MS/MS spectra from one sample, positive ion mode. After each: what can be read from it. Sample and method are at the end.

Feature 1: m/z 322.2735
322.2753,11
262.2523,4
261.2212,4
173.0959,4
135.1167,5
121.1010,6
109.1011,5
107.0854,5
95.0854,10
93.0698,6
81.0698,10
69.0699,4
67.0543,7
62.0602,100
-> Tentatively the lipid NAE 18:3 (C20H35NO2, [M+H]+). Confidence 0.98. Eluted at 6.7 min.
Fragment ions: 62.0602 C2H8NO+; 67.0543 C5H7+; 81.0698 C6H9+; 93.0698 C7H9+; 95.0854 C7H11+; 107.0854 C8H11+; 109.1011 C8H13+; 135.1167 C10H15+ loss of C10H21NO2; 322.2753 C20H36NO2+ (precursor)

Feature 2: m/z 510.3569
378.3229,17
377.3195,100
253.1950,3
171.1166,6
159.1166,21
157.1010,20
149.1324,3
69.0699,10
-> Best ion formula, uncertain: C32H48NO4+. Confidence 0.88. Eluted at 6.7 min.
Fragment ions: 69.0699 C5H9+; 157.1010 C12H13+; 159.1166 C12H15+; 171.1166 C13H15+; 377.3195 C28H41+ loss of C4H7NO4

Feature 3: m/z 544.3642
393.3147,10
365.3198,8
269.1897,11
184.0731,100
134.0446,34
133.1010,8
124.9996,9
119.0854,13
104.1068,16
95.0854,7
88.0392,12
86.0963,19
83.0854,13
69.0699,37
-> By mass alone: 133.1010 C10H13+, 119.0854 C9H11+, 104.1068 C5H14NO+, 95.0854 C7H11+, 88.0392 C3H6NO2+, 86.0963 C5H12N+, 83.0854 C6H11+, 69.0699 C5H9+. Formula candidates: C32H50NO6+, score 0.29. Eluted at 6.7 min.

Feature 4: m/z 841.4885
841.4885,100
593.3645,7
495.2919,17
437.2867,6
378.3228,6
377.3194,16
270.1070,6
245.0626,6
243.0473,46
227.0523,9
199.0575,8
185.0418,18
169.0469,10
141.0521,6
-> [M+Na]+ of C42H74O15; probably Roselipin 2B, CCC(C)CC(C)CC(C)C(OC1OC(COC(C)=O)C(O)C(O)C1O)C(C)C=C(C)C(O)C(C)C=C(C)C(O)C(C)C=C(C)C(=O)OCC(O)C(O)C(O)CO or a near isomer. Confidence 0.73. Eluted at 6.8 min.
Fragment ions: 141.0521 C5H10NaO3+; 169.0469 C6H10NaO4+; 185.0418 C6H10NaO5+; 199.0575 C7H12NaO5+; 227.0523 C8H12NaO6+; 243.0473 C8H12NaO7+; 245.0626 C8H14NaO7+; 377.3194 C28H41+; 437.2867 C23H42NaO6+; 495.2919 C25H44NaO8+; 593.3645 C31H54NaO9+; 841.4885 C42H74NaO15+ (precursor)
Possible structures for C42H74O15 [M+Na]+ (probability): Roselipin 2B, CCC(C)CC(C)CC(C)C(OC1OC(COC(C)=O)C(O)C(O)C1O)C(C)C=C(C)C(O)C(C)C=C(C)C(O)C(C)C=C(C)C(=O)OCC(O)C(O)C(O)CO (73%); not listed (27%)

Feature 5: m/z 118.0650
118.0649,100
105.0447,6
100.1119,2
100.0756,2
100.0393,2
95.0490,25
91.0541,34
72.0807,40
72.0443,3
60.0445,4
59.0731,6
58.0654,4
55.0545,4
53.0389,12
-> Best ion formula, uncertain: C8H8N+. Eluted at 6.8 min.

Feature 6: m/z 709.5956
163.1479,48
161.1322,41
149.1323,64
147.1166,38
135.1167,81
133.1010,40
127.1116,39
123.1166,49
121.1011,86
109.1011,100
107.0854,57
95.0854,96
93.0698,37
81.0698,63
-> Formula candidates: C43H81O7+, score 0.59. The first would be C43H80O7 as [M+H]+. Under C43H81O7+: fragments: 163.1479 C12H19+, 161.1322 C12H17+, 149.1323 C11H17+, 147.1166 C11H15+, 135.1167 C10H15+, 133.1010 C10H13+, 127.1116 C8H15O+, 109.1011 C8H13+, 107.0854 C8H11+, 95.0854 C7H11+, 93.0698 C7H9+, 81.0698 C6H9+. Eluted at 6.8 min.

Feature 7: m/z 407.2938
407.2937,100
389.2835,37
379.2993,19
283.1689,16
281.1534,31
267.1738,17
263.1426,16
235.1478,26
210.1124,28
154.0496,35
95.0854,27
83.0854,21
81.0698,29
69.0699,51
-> The ion is C28H39O2+. A better scan would help confirm this. Confidence 0.91. Eluted at 6.8 min.
Fragment ions: 69.0699 C5H9+; 81.0698 C6H9+; 83.0854 C6H11+; 95.0854 C7H11+; 235.1478 C18H19+ loss of C10H20O2; 263.1426 C19H19O+ loss of C9H20O; 267.1738 C19H23O+ loss of C9H16O; 281.1534 C19H21O2+ loss of C9H18; 283.1689 C19H23O2+ loss of C9H16; 379.2993 C27H39O+ loss of CO; 389.2835 C28H37O+ loss of H2O; 407.2937 C28H39O2+ (precursor)

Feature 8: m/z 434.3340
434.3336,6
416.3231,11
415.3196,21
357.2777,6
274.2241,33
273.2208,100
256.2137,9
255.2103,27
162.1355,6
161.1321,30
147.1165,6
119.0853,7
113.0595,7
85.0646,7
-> Precursor loses H2O to 416.3231. By mass alone: 161.1321 C12H17+, 147.1165 C11H15+, 119.0853 C9H11+, 113.0595 C6H9O2+, 85.0646 C5H9O+. Eluted at 6.8 min.

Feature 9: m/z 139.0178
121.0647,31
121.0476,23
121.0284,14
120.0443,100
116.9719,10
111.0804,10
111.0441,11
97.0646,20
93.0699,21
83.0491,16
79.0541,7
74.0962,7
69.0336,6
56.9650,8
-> Reads as calcium adduct ion (CaC4H7N2O+). A better scan would help confirm this. Confidence 0.77. Eluted at 6.8 min.

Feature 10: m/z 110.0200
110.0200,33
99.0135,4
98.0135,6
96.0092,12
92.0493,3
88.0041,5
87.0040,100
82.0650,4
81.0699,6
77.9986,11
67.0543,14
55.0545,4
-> Unassigned. Eluted at 6.8 min.

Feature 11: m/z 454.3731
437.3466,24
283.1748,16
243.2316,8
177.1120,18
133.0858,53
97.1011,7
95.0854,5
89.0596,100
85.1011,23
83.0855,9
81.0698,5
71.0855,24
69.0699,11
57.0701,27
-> Tentatively CCCCCCCCCCCOCCOCCOCCOCCOCCOCCO or a related isomer (C23H48O7, [M+NH4]+). Likely class: Organooxygen compounds. Confidence 0.65. Eluted at 6.9 min.
Fragment ions: 57.0701 C4H9+; 69.0699 C5H9+; 71.0855 C5H11+; 81.0698 C6H9+; 83.0855 C6H11+; 85.1011 C6H13+; 89.0596 C4H9O2+; 95.0854 C7H11+; 97.1011 C7H13+; 133.0858 C6H13O3+; 177.1120 C8H17O4+; 243.2316 C15H31O2+; 283.1748 C12H27O7+ loss of C11H25N; 437.3466 C23H49O7+ loss of NH3
Possible structures for C23H48O7 [M+NH4]+ (probability): CCCCCCCCCCCOCCOCCOCCOCCOCCOCCO (65%); not listed (35%)

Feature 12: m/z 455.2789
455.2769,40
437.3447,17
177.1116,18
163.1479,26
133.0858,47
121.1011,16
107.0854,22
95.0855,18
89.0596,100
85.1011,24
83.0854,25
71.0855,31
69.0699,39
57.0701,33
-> The ion is C28H39O5+. A better scan would help confirm this. Confidence 0.97. Eluted at 6.9 min.
Fragment ions: 57.0701 C4H9+; 69.0699 C5H9+; 71.0855 C5H11+; 83.0854 C6H11+; 85.1011 C6H13+; 95.0855 C7H11+; 107.0854 C8H11+; 163.1479 C12H19+; 455.2769 C28H39O5+ (precursor)

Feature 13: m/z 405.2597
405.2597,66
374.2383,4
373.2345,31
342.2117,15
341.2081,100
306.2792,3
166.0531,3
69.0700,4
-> Likely formula C22H38O5 ([M+Na]+, ion C22H38NaO5+). Confidence 0.82. Eluted at 6.9 min.
Fragment ions: 373.2345 C21H34NaO4+ loss of CH4O; 405.2597 C22H38NaO5+ (precursor)
Possible structures for C22H38O5 [M+Na]+ (probability): CCCCCC(C=CC1C(OC)CC(=O)C1CCCCCCC(=O)O)OC (13%); not listed (87%)

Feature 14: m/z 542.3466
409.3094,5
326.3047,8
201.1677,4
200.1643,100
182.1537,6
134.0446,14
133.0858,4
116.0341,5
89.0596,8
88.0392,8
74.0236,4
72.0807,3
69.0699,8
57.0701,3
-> Formula candidates: C32H48NO6+, score 0.86. Under C32H48NO6+: assigned ions: 409.3094 C28H41O2+, 326.3047 C20H40NO2+, 200.1643 C11H22NO2+, 182.1537 C11H20NO+, 134.0446 C4H8NO4+, 116.0341 C4H6NO3+, 88.0392 C3H6NO2+, 74.0236 C2H4NO2+, 69.0699 C5H9+. Eluted at 6.9 min.

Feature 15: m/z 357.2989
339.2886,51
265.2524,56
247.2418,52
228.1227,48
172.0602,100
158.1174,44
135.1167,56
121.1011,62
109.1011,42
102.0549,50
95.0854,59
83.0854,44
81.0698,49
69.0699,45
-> The ion is C21H41O4+. Likely class: Glycerolipids. Confidence 1.00. Eluted at 6.9 min.
Fragment ions: 69.0699 C5H9+; 81.0698 C6H9+; 83.0854 C6H11+; 95.0854 C7H11+; 109.1011 C8H13+; 135.1167 C10H15+; 247.2418 C18H31+ loss of C3H10O4; 265.2524 C18H33O+ loss of C3H8O3; 339.2886 C21H39O3+ loss of H2O

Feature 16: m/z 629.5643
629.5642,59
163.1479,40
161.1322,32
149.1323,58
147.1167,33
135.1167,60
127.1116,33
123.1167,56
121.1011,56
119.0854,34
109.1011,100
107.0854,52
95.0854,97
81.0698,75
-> Formula candidates: C45H73O+, score 0.87. The first would be C45H72O as [M+H]+. Under C45H73O+: fragment formulas: 163.1479 C12H19+, 161.1322 C12H17+, 149.1323 C11H17+, 147.1167 C11H15+, 135.1167 C10H15+, 127.1116 C8H15O+, 119.0854 C9H11+, 109.1011 C8H13+, 107.0854 C8H11+, 95.0854 C7H11+, 81.0698 C6H9+. Eluted at 7.0 min.

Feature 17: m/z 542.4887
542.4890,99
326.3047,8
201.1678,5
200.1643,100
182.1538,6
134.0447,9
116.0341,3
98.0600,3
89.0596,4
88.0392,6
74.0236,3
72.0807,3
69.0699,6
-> Best ion formula, uncertain: C31H64N3O4+. Confidence 0.58. Eluted at 7.0 min.
Fragment ions: 69.0699 C5H9+; 88.0392 C3H6NO2+; 134.0447 C4H8NO4+; 182.1538 C11H20NO+; 200.1643 C11H22NO2+; 326.3047 C20H40NO2+; 542.4890 C31H64N3O4+ (precursor)

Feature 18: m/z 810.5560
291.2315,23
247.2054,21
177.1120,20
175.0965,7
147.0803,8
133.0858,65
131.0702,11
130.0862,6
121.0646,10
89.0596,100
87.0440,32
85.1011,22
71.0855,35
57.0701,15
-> Tentatively CCCCCCCCCc1ccc(OCCOCCOCCOCCOCCOCCOCCOCCOCCOCCOCCOCCOCCO)cc1 or a related isomer (C41H76O14, [M+NH4]+). Confidence 0.52. Eluted at 7.0 min.
Fragment ions: 57.0701 C4H9+; 71.0855 C5H11+; 85.1011 C6H13+; 87.0440 C4H7O2+; 89.0596 C4H9O2+; 121.0646 C8H9O+; 131.0702 C6H11O3+; 133.0858 C6H13O3+; 147.0803 C10H11O+; 175.0965 C8H15O4+; 177.1120 C8H17O4+; 247.2054 C17H27O+; 291.2315 C19H31O2+
Possible structures for C41H76O14 [M+NH4]+ (probability): CCCCCCCCCc1ccc(OCCOCCOCCOCCOCCOCCOCCOCCOCCOCCOCCOCCOCCO)cc1 (23%); CCCCCCC(C)(C)c1ccc(OCCOCCOCCOCCOCCOCCOCCOCCOCCOCCOCCOCCOCCO)cc1 (5%); CCC(C)CCC(CC)c1ccc(OCCOCCOCCOCCOCCOCCOCCOCCOCCOCCOCCOCCOCCO)cc1 (5%); CCCCCC(C)(CC)c1ccc(OCCOCCOCCOCCOCCOCCOCCOCCOCCOCCOCCOCCOCCO)cc1 (3%); not listed (64%)

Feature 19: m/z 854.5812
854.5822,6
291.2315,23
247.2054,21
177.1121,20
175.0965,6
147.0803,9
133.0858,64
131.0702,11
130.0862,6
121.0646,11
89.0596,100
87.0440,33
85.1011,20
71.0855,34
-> Tentatively CCCCCCCCCc1ccc(OCCOCCOCCOCCOCCOCCOCCOCCOCCOCCOCCOCCOCCOCCO)cc1 or a related isomer (C43H80O15, [M+NH4]+). Likely class: Phenol ethers. Confidence 0.52. Eluted at 7.0 min.
Fragment ions: 71.0855 C5H11+; 85.1011 C6H13+; 87.0440 C4H7O2+; 89.0596 C4H9O2+; 121.0646 C8H9O+; 131.0702 C6H11O3+; 133.0858 C6H13O3+; 147.0803 C10H11O+; 175.0965 C8H15O4+; 177.1121 C8H17O4+; 247.2054 C17H27O+; 291.2315 C19H31O2+; 854.5822 C43H84NO15+ (precursor)
Possible structures for C43H80O15 [M+NH4]+ (probability): CCCCCCCCCc1ccc(OCCOCCOCCOCCOCCOCCOCCOCCOCCOCCOCCOCCOCCOCCO)cc1 (33%); CCC(C)CCC(CC)c1ccc(OCCOCCOCCOCCOCCOCCOCCOCCOCCOCCOCCOCCOCCOCCO)cc1 (6%); CCCCCCC(C)(C)c1ccc(OCCOCCOCCOCCOCCOCCOCCOCCOCCOCCOCCOCCOCCOCCO)cc1 (4%); not listed (57%)

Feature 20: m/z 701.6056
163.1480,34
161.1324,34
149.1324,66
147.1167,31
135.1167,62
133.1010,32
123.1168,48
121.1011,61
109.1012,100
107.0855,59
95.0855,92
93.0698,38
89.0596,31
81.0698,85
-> By mass alone: 163.1480 C12H19+, 161.1324 C12H17+, 149.1324 C11H17+, 147.1167 C11H15+, 135.1167 C10H15+, 133.1010 C10H13+, 109.1012 C8H13+, 107.0855 C8H11+, 95.0855 C7H11+, 93.0698 C7H9+, 89.0596 C4H9O2+, 81.0698 C6H9+. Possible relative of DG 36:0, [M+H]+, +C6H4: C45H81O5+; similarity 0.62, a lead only. Eluted at 7.0 min.

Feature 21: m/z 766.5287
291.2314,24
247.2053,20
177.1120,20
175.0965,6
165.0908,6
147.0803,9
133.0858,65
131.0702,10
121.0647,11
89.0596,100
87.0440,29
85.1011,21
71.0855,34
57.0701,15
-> Tentatively CCCCCCCCCc1ccc(OCCOCCOCCOCCOCCOCCOCCOCCOCCOCCOCCOCCO)cc1 or a related isomer (C39H72O13, [M+NH4]+). Confidence 0.52. Eluted at 7.0 min.
Fragment ions: 57.0701 C4H9+; 71.0855 C5H11+; 85.1011 C6H13+; 87.0440 C4H7O2+; 89.0596 C4H9O2+; 121.0647 C8H9O+; 131.0702 C6H11O3+; 133.0858 C6H13O3+; 147.0803 C10H11O+; 165.0908 C10H13O2+; 175.0965 C8H15O4+; 177.1120 C8H17O4+; 247.2053 C17H27O+; 291.2314 C19H31O2+
Possible structures for C39H72O13 [M+NH4]+ (probability): CCCCCCCCCc1ccc(OCCOCCOCCOCCOCCOCCOCCOCCOCCOCCOCCOCCO)cc1 (33%); CCCCCCC(C)(C)c1ccc(OCCOCCOCCOCCOCCOCCOCCOCCOCCOCCOCCOCCO)cc1 (4%); not listed (63%)

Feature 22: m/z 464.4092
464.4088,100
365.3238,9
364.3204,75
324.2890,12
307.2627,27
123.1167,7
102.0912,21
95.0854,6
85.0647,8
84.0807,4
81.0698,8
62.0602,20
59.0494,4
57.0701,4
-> Likely formula C29H53NO3 ([M+H]+, ion C29H54NO3+). Likely class: Fatty Acyls. Confidence 0.82. Eluted at 7.0 min.
Fragment ions: 57.0701 C4H9+; 59.0494 C3H7O+; 62.0602 C2H8NO+; 81.0698 C6H9+; 84.0807 C5H10N+; 85.0647 C5H9O+; 95.0854 C7H11+; 102.0912 C5H12NO+; 307.2627 C20H35O2+ loss of C9H19NO; 324.2890 C20H38NO2+ loss of C9H16O; 364.3204 C23H42NO2+ loss of C6H12O; 464.4088 C29H54NO3+ (precursor)
Possible structures for C29H53NO3 [M+H]+ (probability): CCCCCC=CCC=CCCCCCCCC(=O)OCCN1C(C)(C)CC(O)CC1(C)C (in silico) (20%); not listed (80%)

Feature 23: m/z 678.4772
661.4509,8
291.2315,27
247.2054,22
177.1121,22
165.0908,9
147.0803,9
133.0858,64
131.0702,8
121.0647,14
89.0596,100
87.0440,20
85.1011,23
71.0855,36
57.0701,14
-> Tentatively CCCCCCCCCc1ccc(OCCOCCOCCOCCOCCOCCOCCOCCOCCOCCO)cc1 or a related isomer (C35H64O11, [M+NH4]+). Likely class: Phenol ethers. Confidence 0.52. Eluted at 7.0 min.
Fragment ions: 57.0701 C4H9+; 71.0855 C5H11+; 85.1011 C6H13+; 87.0440 C4H7O2+; 89.0596 C4H9O2+; 121.0647 C8H9O+; 131.0702 C6H11O3+; 133.0858 C6H13O3+; 147.0803 C10H11O+; 165.0908 C10H13O2+; 177.1121 C8H17O4+; 247.2054 C17H27O+; 291.2315 C19H31O2+; 661.4509 C35H65O11+ loss of NH3
Possible structures for C35H64O11 [M+NH4]+ (probability): CCCCCCCCCc1ccc(OCCOCCOCCOCCOCCOCCOCCOCCOCCOCCO)cc1 (18%); CCCCCCC(C)(C)c1ccc(OCCOCCOCCOCCOCCOCCOCCOCCOCCOCCO)cc1 (14%); CC(C)CC(C)CC(C)c1ccc(OCCOCCOCCOCCOCCOCCOCCOCCOCCOCCO)cc1 (6%); not listed (62%)

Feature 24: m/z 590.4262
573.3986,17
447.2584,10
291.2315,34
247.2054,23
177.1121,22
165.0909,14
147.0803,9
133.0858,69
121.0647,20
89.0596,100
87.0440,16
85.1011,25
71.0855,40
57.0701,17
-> Tentatively CCCCCCCCCc1ccc(OCCOCCOCCOCCOCCOCCOCCOCCO)cc1 or a related isomer (C31H56O9, [M+NH4]+). Likely class: Phenol ethers. Confidence 0.52. Eluted at 7.0 min.
Fragment ions: 57.0701 C4H9+; 71.0855 C5H11+; 85.1011 C6H13+; 87.0440 C4H7O2+; 121.0647 C8H9O+; 147.0803 C10H11O+; 165.0909 C10H13O2+; 247.2054 C17H27O+; 291.2315 C19H31O2+; 447.2584 C22H39O9+ loss of C9H21N; 573.3986 C31H57O9+ loss of NH3
Possible structures for C31H56O9 [M+NH4]+ (probability): CCCCCCCCCc1ccc(OCCOCCOCCOCCOCCOCCOCCOCCO)cc1 (30%); CCCCCCC(C)(C)c1ccc(OCCOCCOCCOCCOCCOCCOCCOCCO)cc1 (20%); not listed (50%)

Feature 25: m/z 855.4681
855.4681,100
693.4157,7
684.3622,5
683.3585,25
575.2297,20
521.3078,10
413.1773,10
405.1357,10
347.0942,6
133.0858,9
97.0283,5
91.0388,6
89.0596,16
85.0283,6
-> Best ion formula, uncertain: C42H72NaO16+. A better scan would help confirm this. Confidence 0.79. Eluted at 7.1 min.
Fragment ions: 85.0283 C4H5O2+; 89.0596 C4H9O2+; 91.0388 C3H7O3+; 97.0283 C5H5O2+; 133.0858 C6H13O3+; 347.0942 C12H20NaO10+; 405.1357 C15H26NaO11+; 413.1773 C18H30NaO9+; 521.3078 C27H46NaO8+; 575.2297 C24H40NaO14+; 683.3585 C33H56NaO13+ loss of C9H16O3; 693.4157 C36H62NaO11+ loss of C6H10O5; 855.4681 C42H72NaO16+ (precursor)

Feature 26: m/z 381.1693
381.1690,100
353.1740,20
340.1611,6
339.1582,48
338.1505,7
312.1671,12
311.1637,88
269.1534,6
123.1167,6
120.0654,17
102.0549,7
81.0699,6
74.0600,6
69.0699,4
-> Likely formula C23H24O5 ([M+H]+, ion C23H25O5+). Confidence 0.89. Eluted at 7.1 min.
Fragment ions: 69.0699 C5H9+; 81.0699 C6H9+; 269.1534 C18H21O2+ loss of C5H4O3; 311.1637 C20H23O3+ loss of C3H2O2; 339.1582 C21H23O4+ loss of C2H2O; 353.1740 C22H25O4+ loss of CO; 381.1690 C23H25O5+ (precursor)
Possible structures for C23H24O5 [M+H]+ (probability): rotiorin, CCC(C)C=C(C)C=CC1=CC2=CC3=C(C(C)=O)C(=O)OC3(C)C(=O)C2=CO1 (35%); CCC(C)C=C(C)C=CC1=CC2=CC(=O)C3(C)OC(=O)C(C(C)=O)=C3C2=CO1 (20%); not listed (45%)

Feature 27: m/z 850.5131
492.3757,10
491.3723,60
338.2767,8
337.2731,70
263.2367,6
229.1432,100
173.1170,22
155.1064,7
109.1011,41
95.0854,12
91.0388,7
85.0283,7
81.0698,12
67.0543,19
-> Best ion formula, uncertain: C42H76NO16+. This ion alone may not settle the call. Confidence 0.74. Eluted at 7.1 min.
Fragment ions: 67.0543 C5H7+; 81.0698 C6H9+; 85.0283 C4H5O2+; 91.0388 C3H7O3+; 95.0854 C7H11+; 109.1011 C8H13+; 155.1064 C9H15O2+; 173.1170 C9H17O3+; 229.1432 C12H21O4+; 263.2367 C18H31O+; 337.2731 C21H37O3+; 491.3723 C30H51O5+

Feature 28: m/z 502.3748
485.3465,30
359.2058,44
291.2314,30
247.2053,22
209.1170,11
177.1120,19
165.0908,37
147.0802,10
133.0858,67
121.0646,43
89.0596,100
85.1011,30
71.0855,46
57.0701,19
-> Tentatively CCCCCCCCCc1ccc(OCCOCCOCCOCCOCCOCCO)cc1 or a related isomer (C27H48O7, [M+NH4]+). Likely class: Benzene and substituted derivatives. Confidence 0.51. Eluted at 7.1 min.
Fragment ions: 57.0701 C4H9+; 71.0855 C5H11+; 85.1011 C6H13+; 121.0646 C8H9O+; 147.0802 C10H11O+; 165.0908 C10H13O2+; 209.1170 C12H17O3+; 247.2053 C17H27O+; 359.2058 C18H31O7+ loss of C9H21N; 485.3465 C27H49O7+ loss of NH3
Possible structures for C27H48O7 [M+NH4]+ (probability): CCCCCCC(C)(C)c1ccc(OCCOCCOCCOCCOCCOCCO)cc1 (21%); CCCCCCCCCc1ccc(OCCOCCOCCOCCOCCOCCO)cc1 (14%); not listed (65%)

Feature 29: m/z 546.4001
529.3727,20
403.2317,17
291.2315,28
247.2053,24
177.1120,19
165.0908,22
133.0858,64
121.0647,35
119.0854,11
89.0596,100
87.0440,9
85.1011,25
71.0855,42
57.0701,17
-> Tentatively CCCCCCCCCc1ccc(OCCOCCOCCOCCOCCOCCOCCO)cc1 or a related isomer (C29H52O8, [M+NH4]+). Likely class: Benzene and substituted derivatives. Confidence 0.52. Eluted at 7.1 min.
Fragment ions: 57.0701 C4H9+; 71.0855 C5H11+; 85.1011 C6H13+; 87.0440 C4H7O2+; 119.0854 C9H11+; 121.0647 C8H9O+; 165.0908 C10H13O2+; 247.2053 C17H27O+; 291.2315 C19H31O2+; 403.2317 C20H35O8+ loss of C9H21N; 529.3727 C29H53O8+ loss of NH3
Possible structures for C29H52O8 [M+NH4]+ (probability): CCCCCCCCCc1ccc(OCCOCCOCCOCCOCCOCCOCCO)cc1 (22%); CCCCCCC(C)(C)c1ccc(OCCOCCOCCOCCOCCOCCOCCO)cc1 (18%); not listed (60%)

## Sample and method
Organism or sample type: Alternaria
Mass spectrometer: Q Exactive
Preparation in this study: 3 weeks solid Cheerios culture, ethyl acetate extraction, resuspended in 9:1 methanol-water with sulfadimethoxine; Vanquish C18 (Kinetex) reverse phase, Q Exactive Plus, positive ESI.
Extract: ethyl acetate
Material: fungal culture extract
Time: 3 weeks
Method: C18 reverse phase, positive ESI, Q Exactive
Dataset: Chemical and Genetic Fungal Diversity
MassIVE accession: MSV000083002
